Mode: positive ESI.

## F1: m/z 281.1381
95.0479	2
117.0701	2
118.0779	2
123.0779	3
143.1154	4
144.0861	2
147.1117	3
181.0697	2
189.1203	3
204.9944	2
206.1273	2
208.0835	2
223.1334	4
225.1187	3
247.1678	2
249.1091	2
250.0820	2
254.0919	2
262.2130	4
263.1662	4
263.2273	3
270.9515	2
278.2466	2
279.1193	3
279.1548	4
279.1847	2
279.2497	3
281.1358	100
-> Tentative composition C15H21O5+. A better scan would help confirm this. tR 3.2 min.

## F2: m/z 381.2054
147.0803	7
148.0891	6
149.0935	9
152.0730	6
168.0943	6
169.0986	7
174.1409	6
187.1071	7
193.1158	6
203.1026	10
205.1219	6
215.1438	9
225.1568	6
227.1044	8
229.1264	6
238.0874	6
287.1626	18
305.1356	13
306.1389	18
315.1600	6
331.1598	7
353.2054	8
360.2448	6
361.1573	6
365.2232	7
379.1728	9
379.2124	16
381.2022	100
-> Tentative composition C22H30NaO4+. This ion alone may not settle the call. tR 3.3 min.

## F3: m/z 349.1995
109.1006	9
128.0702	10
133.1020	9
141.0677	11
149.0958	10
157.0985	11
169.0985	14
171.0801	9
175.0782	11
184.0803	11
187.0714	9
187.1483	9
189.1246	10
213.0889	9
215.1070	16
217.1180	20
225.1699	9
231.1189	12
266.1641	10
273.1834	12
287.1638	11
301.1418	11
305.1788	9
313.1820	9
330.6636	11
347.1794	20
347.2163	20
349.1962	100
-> Ion C18H30NaO5+, likely [M+Na]+ of C18H30O5; structure open. A better scan would help confirm this. tR 3.5 min.
Peaks:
109.1006 C8H13+
133.1020 C10H13+
149.0958 C10H13O+
171.0801 C12H11O+
187.0714 C10H12NaO2+
187.1483 C14H19+
189.1246 C11H18NaO+
217.1180 C12H18NaO2+
231.1189 C9H20NaO5+
349.1962 C18H30NaO5+ precursor

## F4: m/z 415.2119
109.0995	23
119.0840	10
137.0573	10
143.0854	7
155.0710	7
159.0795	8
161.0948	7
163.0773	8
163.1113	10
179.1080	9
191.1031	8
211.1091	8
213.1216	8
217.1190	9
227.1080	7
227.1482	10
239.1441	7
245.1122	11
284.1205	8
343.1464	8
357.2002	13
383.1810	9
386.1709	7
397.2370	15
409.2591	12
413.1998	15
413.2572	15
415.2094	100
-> Tentative composition C24H31O6+. A better scan would help confirm this. tR 3.6 min.

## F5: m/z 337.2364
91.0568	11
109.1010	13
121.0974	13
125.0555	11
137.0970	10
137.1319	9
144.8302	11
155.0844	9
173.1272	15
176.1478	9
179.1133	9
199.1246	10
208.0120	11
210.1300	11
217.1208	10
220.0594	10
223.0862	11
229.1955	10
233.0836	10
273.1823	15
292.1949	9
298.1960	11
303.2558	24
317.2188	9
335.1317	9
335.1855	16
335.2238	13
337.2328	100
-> Tentative composition C20H33O4+. tR 3.8 min.

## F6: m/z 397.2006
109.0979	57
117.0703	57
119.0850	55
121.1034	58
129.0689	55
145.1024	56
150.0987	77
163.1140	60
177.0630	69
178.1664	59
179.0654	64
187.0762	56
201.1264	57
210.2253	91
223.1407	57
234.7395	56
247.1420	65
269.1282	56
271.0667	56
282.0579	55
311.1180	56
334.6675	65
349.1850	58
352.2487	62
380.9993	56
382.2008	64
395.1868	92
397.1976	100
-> Tentative composition C24H29O5+. This ion alone may not settle the call. Some main peaks are unassigned, so the spectrum may be mixed. tR 3.9 min.

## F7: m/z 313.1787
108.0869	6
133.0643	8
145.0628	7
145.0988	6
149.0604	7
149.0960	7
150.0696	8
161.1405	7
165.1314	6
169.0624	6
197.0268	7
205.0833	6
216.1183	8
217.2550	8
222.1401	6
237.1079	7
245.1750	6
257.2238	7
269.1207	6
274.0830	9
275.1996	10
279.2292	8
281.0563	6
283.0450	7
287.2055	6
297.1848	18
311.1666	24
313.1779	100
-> Tentative composition C18H26NaO3+. This ion alone may not settle the call. tR 4.3 min.

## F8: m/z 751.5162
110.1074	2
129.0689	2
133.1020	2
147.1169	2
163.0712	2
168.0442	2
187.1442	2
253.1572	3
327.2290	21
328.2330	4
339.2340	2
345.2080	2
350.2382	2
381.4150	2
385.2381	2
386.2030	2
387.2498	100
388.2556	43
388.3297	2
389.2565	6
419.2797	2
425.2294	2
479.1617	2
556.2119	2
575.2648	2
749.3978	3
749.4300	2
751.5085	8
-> Tentative composition C44H72NaO8+. tR 5.1 min.

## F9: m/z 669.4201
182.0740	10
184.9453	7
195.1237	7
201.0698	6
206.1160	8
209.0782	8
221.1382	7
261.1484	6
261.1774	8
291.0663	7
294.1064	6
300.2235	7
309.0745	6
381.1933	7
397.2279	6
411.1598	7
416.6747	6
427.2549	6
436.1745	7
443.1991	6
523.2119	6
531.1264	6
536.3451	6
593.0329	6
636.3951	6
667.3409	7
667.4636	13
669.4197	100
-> Tentative composition C34H62NaO11+. This ion alone may not settle the call. tR 5.4 min.

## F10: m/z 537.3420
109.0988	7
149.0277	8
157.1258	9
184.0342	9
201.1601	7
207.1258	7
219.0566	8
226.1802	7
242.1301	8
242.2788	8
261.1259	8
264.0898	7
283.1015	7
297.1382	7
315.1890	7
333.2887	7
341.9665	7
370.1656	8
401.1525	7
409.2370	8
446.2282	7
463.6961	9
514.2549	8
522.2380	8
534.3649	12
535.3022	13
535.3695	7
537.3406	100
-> Tentative composition C28H50NaO8+. A better scan would help confirm this. tR 5.5 min.

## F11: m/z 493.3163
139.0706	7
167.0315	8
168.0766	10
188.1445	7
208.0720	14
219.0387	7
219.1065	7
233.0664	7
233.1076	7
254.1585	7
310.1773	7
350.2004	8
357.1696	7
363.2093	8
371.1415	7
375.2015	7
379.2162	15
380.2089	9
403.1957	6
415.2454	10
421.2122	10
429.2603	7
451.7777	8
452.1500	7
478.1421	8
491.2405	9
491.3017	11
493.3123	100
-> Tentative composition C26H46NaO7+. This ion alone may not settle the call. tR 5.5 min.

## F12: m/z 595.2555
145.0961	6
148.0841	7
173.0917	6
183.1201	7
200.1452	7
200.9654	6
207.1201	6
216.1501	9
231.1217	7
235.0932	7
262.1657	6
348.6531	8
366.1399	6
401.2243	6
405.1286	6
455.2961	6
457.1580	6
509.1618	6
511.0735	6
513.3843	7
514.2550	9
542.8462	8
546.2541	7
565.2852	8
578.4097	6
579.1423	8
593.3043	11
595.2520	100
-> Tentative composition C25H48KO11S+. This ion alone may not settle the call. tR 5.7 min.

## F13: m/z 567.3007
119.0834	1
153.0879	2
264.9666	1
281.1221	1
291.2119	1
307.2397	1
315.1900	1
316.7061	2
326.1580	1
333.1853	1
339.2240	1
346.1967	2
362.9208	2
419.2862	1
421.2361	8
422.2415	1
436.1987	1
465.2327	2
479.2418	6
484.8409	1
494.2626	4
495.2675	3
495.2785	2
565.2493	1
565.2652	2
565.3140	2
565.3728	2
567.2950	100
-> Ion C34H39N4O4+, likely [M+H]+ of C34H38N4O4; structure open. Likely class: Tetrapyrroles and derivatives. A better scan would help confirm this. tR 6.7 min.
Peaks:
153.0879 C4H13N2O4+
281.1221 C12H17N4O4+
291.2119 C22H27+
333.1853 C23H25O2+
339.2240 C18H31N2O4+
436.1987 C28H26N3O2+
465.2327 C29H29N4O2+
479.2418 C30H31N4O2+ (C4H8O2 lost)
495.2675 C32H35N2O3+ (C2H4N2O lost)
495.2785 C31H35N4O2+ (C3H4O2 lost)
567.2950 C34H39N4O4+ precursor

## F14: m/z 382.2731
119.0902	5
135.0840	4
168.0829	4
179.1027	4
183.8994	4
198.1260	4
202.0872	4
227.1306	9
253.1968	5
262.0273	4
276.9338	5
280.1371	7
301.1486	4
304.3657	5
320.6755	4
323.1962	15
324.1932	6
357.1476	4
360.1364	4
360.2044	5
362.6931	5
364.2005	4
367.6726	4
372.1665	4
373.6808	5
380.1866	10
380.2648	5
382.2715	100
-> Composition C23H37NNaO2+; not identified further. This ion alone may not settle the call. tR 6.9 min.

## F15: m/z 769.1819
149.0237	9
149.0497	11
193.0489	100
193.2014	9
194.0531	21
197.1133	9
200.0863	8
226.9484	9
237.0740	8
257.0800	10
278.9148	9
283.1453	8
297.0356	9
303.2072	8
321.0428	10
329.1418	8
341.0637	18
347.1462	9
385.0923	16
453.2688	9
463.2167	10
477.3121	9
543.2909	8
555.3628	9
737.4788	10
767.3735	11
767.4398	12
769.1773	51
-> [M+H]+ of C40H32O16; best candidate, uncertain: O=C1OCCOC(=O)c2ccc(cc2)C(=O)OCCOC(=O)c2ccc(cc2)C(=O)OCCOC(=O)c2ccc(cc2)C(=O)OCCOC(=O)c2ccc1cc2. tR 7.1 min.
Peaks:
149.0237 C8H5O3+
193.0489 C10H9O4+
237.0740 C12H13O5+
257.0800 C15H13O4+
283.1453 C22H19+
341.0637 C18H13O7+
385.0923 C20H17O8+
769.1773 C40H33O16+ precursor

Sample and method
Source: Cyanobacteria
Instrument: maXis
Preparation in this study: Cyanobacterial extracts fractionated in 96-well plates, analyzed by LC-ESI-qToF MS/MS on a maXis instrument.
Method: LC-ESI-qToF MS/MS, maXis
Dataset: Cyanobacteria
